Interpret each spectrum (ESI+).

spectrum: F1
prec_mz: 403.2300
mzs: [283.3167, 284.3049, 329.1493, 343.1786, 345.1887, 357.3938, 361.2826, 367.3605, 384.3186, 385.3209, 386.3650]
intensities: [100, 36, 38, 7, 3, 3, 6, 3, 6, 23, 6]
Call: Best ion formula, uncertain: C20H35O8+. This scan alone may not settle the call. Retention 33.8 min.

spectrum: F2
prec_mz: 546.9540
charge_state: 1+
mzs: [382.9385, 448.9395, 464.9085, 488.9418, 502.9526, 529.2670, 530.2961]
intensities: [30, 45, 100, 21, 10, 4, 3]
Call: Likely inorganic or metal-containing ion. Estimated probability 0.65. Retention 2.8 min.

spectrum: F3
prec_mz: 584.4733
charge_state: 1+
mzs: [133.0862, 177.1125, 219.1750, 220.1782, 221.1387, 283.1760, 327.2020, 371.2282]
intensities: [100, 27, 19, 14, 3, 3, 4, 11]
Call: Main product ions: 371.2282 C16H35O9+, 327.2020 C14H31O8+, 219.1750 C15H23O+, 177.1125 C8H17O4+, 133.0862 C6H13O3+. Likely formula C30H62O9 ([M+NH4]+, ion C30H66NO9+). Likely class: Organooxygen compounds. Estimated probability 0.83. Retention 8.3 min.
Possible structures for C30H62O9 [M+NH4]+ (probability): 0.50 CCCCCCCCCCCCCCOCCOCCOCCOCCOCCOCCOCCOCCO | 0.50 something else

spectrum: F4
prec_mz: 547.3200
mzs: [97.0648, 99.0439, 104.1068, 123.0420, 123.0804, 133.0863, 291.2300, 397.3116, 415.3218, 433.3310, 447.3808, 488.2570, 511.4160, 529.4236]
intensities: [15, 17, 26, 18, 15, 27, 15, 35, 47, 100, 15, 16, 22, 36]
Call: Low-mass fragments fit 133.0863 C6H13O3+, 104.1068 C5H14NO+. Retention 8.5 min.

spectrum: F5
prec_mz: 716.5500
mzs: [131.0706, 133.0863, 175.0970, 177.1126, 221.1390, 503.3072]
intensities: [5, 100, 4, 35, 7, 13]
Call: Fragment formulas: 503.3072 C22H47O12+, 221.1390 C10H21O5+, 177.1126 C8H17O4+, 133.0863 C6H13O3+. [M+NH4]+ of C36H74O12; a weak lead is CCCCCCCCCCCCCCOCCOCCOCCOCCOCCOCCOCCOCCOCCOCCOCCO or something close to it. Likely class: Organooxygen compounds. Estimated probability 0.50. Retention 7.9 min.
Possible structures for C36H74O12 [M+NH4]+ (probability): 0.50 CCCCCCCCCCCCCCOCCOCCOCCOCCOCCOCCOCCOCCOCCOCCOCCO | 0.50 something else

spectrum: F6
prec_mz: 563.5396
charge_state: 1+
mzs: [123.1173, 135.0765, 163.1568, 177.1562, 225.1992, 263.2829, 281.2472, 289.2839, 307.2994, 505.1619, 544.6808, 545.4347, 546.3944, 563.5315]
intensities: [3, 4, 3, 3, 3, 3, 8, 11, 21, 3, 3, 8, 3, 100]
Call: Low-mass fragments fit 123.1173 C9H15+. Retention 29.2 min.

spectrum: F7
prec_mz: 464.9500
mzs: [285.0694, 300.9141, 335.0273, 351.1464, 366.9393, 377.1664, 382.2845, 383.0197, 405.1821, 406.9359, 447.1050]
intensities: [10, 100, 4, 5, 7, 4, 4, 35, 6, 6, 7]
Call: Likely inorganic or metal-containing ion. This scan alone may not settle the call. Estimated probability 0.77. Retention 2.8 min.

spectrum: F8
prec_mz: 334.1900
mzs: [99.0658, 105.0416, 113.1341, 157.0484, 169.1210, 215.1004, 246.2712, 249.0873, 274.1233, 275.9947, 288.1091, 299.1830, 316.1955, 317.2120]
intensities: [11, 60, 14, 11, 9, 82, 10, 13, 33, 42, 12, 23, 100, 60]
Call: Low-mass fragments fit 99.0658 C3H7N4+. Retention 31.5 min.

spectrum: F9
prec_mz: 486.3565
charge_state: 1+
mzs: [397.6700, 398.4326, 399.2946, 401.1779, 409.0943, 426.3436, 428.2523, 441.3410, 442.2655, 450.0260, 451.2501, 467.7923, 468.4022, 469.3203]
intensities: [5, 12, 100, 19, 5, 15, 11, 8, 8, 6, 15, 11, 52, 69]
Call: Best ion formula, uncertain: C30H48NO4+. Retention 33.4 min.

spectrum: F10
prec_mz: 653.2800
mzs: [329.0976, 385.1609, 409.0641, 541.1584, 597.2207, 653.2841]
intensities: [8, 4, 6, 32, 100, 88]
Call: Neutral losses: C4H8 to 597.2207. Ranked ion formulas (unconfirmed): C36H40F3N2O6+ (score 0.28, explains 100%). Retention 9.8 min.

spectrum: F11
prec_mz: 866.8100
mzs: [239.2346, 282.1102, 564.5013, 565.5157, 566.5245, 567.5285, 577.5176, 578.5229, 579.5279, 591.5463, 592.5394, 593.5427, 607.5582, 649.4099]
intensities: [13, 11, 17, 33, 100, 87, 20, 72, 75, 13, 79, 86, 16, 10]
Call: Best ion formula, uncertain: C54H106NO6+. The selected precursor is its M+2 isotope peak. Retention 28.4 min.

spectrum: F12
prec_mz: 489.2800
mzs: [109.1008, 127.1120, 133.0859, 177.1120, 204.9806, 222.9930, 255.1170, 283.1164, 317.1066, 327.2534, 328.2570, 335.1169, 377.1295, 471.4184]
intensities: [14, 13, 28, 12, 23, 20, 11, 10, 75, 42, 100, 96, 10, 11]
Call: Low-mass fragments fit 127.1120 C8H15O+, 109.1008 C8H13+. Retention 14.1 min.

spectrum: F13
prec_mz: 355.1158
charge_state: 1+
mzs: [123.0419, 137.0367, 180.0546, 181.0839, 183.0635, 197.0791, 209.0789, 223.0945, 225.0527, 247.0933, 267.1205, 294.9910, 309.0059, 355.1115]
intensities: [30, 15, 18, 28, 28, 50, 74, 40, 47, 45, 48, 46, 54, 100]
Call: No annotation. Retention 2.9 min.

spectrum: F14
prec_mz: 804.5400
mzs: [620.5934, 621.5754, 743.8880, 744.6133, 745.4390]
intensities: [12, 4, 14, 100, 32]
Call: Best ion formula, uncertain: C44H78NNaO8P+. The selected precursor is its M+2 isotope peak. Retention 17.4 min.

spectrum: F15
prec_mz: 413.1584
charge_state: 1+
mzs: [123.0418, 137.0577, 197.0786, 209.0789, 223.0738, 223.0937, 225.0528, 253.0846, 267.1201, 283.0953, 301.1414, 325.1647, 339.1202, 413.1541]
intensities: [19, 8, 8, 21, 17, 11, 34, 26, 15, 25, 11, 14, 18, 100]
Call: Ranked ion formulas (unconfirmed): C21H26NaO7+ (score 0.10, explains 97%). Retention 2.9 min.

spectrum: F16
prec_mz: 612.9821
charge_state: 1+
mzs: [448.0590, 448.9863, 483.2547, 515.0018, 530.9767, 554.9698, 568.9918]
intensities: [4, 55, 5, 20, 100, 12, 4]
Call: Likely inorganic or metal-containing ion. This scan alone may not settle the call. Estimated probability 0.78. Retention 2.8 min.

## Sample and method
Instrument: LTQ Velos ETD
Run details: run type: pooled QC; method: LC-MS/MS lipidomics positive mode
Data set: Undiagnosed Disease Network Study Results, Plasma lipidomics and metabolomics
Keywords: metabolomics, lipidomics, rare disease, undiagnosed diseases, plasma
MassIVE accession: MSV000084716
